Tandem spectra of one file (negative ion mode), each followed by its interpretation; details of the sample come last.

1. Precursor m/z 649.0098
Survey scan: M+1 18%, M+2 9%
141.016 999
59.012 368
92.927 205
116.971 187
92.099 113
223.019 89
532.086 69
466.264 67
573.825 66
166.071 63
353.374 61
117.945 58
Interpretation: Likely salt cluster ion: C16H24O16Na6K-. (p = 0.71). tR 0.3 min. Energy setting: 32.5.

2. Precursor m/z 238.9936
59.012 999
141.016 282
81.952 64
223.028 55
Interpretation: Likely salt cluster ion: C4H9O8PNa-. (p = 0.97) The spectrum may be mixed. tR 0.3 min. Energy setting: 32.5.

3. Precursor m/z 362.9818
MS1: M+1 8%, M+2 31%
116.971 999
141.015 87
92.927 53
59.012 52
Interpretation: Likely salt cluster ion: C8H12O8ClNa4-. (p = 0.97). tR 0.3 min. Energy setting: 32.5.

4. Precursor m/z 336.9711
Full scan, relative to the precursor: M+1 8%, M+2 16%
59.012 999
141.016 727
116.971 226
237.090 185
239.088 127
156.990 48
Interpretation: Likely salt cluster ion: C8H12O8NaK2-. (p = 0.82). tR 0.4 min. Energy setting: 32.5.

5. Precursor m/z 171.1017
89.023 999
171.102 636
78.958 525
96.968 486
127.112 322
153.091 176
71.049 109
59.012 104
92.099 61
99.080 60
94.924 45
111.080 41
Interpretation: Likely formula C9H16O3 ([M-H]-, ion C9H15O3-). Some main peaks are unassigned, so the spectrum may be mixed. The spectrum may be mixed. tR 0.4 min. Energy setting: 32.5.

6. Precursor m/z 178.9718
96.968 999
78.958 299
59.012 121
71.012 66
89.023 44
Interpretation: Likely salt cluster ion: C2H5O6PNa-. (p = 0.96) The spectrum may be mixed. tR 0.4 min. Energy setting: 32.5.

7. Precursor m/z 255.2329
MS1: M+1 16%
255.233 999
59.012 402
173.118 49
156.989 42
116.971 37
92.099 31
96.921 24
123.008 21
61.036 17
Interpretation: Ion formula probably C16H31O2-. A better scan would help confirm this. tR 0.4 min. Energy setting: 32.5.

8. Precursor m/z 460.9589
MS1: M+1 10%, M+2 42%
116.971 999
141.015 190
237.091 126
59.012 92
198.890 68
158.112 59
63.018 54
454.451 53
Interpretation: Likely inorganic or metal-containing ion. (p = 0.80). tR 0.4 min. Energy setting: 32.5.

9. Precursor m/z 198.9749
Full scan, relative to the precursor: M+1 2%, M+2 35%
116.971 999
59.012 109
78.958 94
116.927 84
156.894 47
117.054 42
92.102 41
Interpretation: Likely inorganic or metal-containing ion. (p = 0.80). tR 0.4 min. Energy setting: 32.5.

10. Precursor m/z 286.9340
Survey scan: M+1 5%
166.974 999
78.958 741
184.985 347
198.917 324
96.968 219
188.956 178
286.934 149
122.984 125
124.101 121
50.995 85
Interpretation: Ion formula C3H6NaO10P2-; adduct and structure open. Another ion of the same compound would help confirm this. tR 0.4 min. Energy setting: 32.5.

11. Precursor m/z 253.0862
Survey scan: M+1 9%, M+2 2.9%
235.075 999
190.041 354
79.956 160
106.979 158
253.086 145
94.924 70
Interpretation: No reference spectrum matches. Candidate ion formulas, none certain: C8H17N2O5S-, score 0.67. Top candidate: [M-H]- of C8H18N2O5S. Neutral losses: H2O to 235.075. tR 0.4 min. Energy setting: 32.5.

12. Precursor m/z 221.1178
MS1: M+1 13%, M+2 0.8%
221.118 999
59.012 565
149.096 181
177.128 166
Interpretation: Likely formula C13H18O3 ([M-H]-, ion C13H17O3-). tR 0.5 min. Energy setting: 32.5.

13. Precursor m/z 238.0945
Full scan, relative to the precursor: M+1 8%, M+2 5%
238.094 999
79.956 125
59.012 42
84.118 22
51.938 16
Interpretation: Ion formula probably C8H17N2O4S-. What was isolated is the M+1 isotope of that ion. tR 0.5 min. Energy setting: 32.5.

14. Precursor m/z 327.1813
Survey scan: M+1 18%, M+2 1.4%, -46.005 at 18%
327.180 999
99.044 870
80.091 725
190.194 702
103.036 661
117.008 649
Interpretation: Ion formula probably C17H27O6-. A better scan would help confirm this. Some main peaks are unassigned, so the spectrum may be mixed. tR 0.5 min. Energy setting: 32.5.

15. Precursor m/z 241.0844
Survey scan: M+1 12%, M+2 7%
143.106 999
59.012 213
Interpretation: Ion formula probably C8H18O6P-. (p = 0.63). tR 0.7 min. Energy setting: 32.5.
Peaks: m/z 143.106 C8H15O2- loss of H3PO4

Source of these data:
Sample origin: Homo sapiens
Mass spectrometer: Thermo Q Exactive Orbitrap
Extract: MeOH:MeCN:H2O (5:3:2)
Material: cultured CD34+-derived reticulocytes
Method: lipidomics, negative mode
Data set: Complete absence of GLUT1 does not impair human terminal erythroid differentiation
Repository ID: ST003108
